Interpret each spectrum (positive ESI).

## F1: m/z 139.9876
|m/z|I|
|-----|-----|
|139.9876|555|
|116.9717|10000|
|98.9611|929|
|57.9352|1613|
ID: Reads as inorganic or metal-containing ion. RT 10.4 min.

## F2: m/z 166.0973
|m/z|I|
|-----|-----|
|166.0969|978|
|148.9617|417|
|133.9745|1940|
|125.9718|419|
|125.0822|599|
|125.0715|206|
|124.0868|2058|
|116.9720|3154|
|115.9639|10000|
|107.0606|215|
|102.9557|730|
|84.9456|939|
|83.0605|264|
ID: Composition C8H12N3O+; not identified further. A better scan would help confirm this. Some main peaks are unassigned, so the spectrum may be mixed. RT 10.4 min.

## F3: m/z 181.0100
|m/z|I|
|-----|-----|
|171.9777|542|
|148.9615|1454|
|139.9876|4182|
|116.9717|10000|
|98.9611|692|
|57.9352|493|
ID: Reads as inorganic or metal-containing ion. RT 10.5 min.

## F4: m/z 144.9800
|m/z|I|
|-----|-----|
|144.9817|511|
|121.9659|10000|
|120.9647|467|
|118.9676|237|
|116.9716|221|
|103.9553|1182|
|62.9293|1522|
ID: Reads as inorganic or metal-containing ion. RT 10.5 min.

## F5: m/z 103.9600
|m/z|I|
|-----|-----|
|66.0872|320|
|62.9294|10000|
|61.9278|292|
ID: Reads as inorganic or metal-containing ion. A better scan would help confirm this. RT 10.6 min.

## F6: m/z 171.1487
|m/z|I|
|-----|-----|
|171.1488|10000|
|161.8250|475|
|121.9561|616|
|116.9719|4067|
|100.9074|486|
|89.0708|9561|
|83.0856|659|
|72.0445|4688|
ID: Tentatively 3-Cyclohexyl-1,1-dimethylurea, CN(C)C(=O)NC1CCCCC1 (C9H18N2O, [M+H]+). RT 10.6 min.
Peak assignments: 72.0445 C3H6NO+; 83.0856 C6H11+; 89.0708 C3H9N2O+; 171.1488 C9H19N2O+ (precursor)
Chance of each structure for C9H18N2O [M+H]+: 57% 3-Cyclohexyl-1,1-dimethylurea, CN(C)C(=O)NC1CCCCC1; 43% other

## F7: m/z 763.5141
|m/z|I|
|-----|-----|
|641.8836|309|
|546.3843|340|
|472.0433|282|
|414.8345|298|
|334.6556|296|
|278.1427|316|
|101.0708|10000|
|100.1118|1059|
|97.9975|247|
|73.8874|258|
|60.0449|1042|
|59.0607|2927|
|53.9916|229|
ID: By mass alone: 101.0708 C4H9N2O+, 100.1118 C6H14N+, 59.0607 C2H7N2+. RT 10.6 min.

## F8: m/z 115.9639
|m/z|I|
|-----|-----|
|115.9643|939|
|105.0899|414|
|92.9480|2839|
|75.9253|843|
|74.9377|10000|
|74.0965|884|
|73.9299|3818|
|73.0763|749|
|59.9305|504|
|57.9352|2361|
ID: Reads as inorganic or metal-containing ion. RT 10.6 min.

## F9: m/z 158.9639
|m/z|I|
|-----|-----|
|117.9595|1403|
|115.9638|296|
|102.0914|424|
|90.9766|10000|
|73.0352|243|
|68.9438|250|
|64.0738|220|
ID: Reads as inorganic or metal-containing ion. RT 10.7 min.

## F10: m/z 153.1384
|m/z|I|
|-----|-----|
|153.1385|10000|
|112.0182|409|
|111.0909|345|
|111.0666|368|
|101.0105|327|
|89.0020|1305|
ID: Best ion formula, uncertain: C9H17N2+. A better scan would help confirm this. RT 10.7 min.

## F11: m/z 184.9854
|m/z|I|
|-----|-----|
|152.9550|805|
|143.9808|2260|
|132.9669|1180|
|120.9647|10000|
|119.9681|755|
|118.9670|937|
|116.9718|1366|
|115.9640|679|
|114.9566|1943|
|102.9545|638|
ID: Reads as inorganic or metal-containing ion. RT 10.7 min.

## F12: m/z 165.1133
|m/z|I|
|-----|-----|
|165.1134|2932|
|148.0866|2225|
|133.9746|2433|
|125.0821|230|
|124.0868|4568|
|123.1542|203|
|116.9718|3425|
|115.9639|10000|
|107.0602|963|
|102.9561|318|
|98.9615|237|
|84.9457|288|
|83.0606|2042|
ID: Composition C8H13N4+; not identified further. A better scan would help confirm this. Some main peaks are unassigned, so the spectrum may be mixed. RT 10.9 min.

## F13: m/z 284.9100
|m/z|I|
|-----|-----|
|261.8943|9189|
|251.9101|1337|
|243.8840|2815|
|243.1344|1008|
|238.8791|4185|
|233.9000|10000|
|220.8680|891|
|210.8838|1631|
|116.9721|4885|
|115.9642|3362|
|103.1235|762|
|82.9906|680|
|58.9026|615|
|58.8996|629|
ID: Reads as inorganic or metal-containing ion. RT 10.9 min.

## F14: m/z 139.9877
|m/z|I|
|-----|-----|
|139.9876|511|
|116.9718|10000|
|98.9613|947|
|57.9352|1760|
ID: Reads as inorganic or metal-containing ion. RT 10.9 min.

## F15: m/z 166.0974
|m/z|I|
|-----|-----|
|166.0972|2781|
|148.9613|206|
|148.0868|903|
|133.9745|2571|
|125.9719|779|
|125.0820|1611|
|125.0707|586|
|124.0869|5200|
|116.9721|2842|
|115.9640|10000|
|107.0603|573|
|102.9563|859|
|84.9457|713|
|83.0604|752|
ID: Best ion formula, uncertain: C8H12N3O+. A better scan would help confirm this. Some main peaks are unassigned, so the spectrum may be mixed. RT 10.9 min.

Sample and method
Species: Mus musculus
Instrument: Q Exactive
Preparation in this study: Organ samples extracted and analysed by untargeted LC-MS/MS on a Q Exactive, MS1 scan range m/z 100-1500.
Sex: female
Material: lung
Study: ABX 3D Mouse Plates 22-28
Tags: 3DMouse
